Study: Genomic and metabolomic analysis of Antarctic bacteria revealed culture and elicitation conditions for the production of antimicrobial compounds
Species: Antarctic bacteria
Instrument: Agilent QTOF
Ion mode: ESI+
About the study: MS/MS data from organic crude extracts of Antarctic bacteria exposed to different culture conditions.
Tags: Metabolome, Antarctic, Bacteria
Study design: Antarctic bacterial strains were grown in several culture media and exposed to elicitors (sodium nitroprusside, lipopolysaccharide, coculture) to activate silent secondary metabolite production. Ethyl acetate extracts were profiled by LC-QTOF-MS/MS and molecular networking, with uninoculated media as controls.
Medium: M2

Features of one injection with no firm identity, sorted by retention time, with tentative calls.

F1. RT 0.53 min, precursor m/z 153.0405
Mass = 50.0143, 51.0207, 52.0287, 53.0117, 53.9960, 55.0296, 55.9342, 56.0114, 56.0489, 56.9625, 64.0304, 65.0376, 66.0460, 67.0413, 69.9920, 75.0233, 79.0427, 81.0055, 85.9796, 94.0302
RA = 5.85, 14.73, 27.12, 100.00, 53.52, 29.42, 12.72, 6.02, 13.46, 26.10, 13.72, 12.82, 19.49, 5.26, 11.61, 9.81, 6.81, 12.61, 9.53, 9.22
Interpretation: Ion C5H5N4O2+, likely [M+H]+ of C5H4N4O2; structure open.

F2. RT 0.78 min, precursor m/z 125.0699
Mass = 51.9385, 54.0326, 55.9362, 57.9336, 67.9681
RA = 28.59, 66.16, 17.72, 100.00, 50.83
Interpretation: Ion formula probably C6H9N2O+. A better scan would help confirm this. Much of the strong signal is not assigned to this ion.

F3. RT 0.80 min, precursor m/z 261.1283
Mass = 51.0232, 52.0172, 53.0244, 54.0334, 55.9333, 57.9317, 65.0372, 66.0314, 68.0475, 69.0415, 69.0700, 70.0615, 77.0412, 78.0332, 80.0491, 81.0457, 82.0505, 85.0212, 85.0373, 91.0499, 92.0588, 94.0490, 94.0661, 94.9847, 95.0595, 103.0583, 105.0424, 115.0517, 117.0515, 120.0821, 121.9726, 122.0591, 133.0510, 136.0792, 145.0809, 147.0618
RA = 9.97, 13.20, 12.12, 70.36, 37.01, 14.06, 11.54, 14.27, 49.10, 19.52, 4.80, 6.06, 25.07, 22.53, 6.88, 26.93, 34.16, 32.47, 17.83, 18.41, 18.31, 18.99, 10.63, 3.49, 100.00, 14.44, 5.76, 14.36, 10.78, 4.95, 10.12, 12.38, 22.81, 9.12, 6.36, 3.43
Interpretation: By mass alone: 94.0661 C6H8N+, 81.0457 C4H5N2+, 54.0334 C3H4N+, 52.0172 C3H2N+, 51.0232 C4H3+. No confident formula. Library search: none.

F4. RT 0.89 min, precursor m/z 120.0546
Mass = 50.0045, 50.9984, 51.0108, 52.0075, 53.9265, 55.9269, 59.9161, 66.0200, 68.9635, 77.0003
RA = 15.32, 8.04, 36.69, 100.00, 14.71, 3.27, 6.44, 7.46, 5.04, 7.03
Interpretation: Ion formula probably C6H6N3+. A better scan would help confirm this. Much of the strong signal is not assigned to this ion.

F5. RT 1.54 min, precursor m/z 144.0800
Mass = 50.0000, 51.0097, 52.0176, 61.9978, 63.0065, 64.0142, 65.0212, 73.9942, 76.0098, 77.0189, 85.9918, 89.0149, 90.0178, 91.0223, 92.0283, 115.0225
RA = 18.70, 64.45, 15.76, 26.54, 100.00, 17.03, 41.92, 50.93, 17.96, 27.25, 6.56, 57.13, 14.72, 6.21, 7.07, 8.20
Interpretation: The ion is C10H10N+. A better scan would help confirm this. Much of the strong signal is not assigned to this ion.
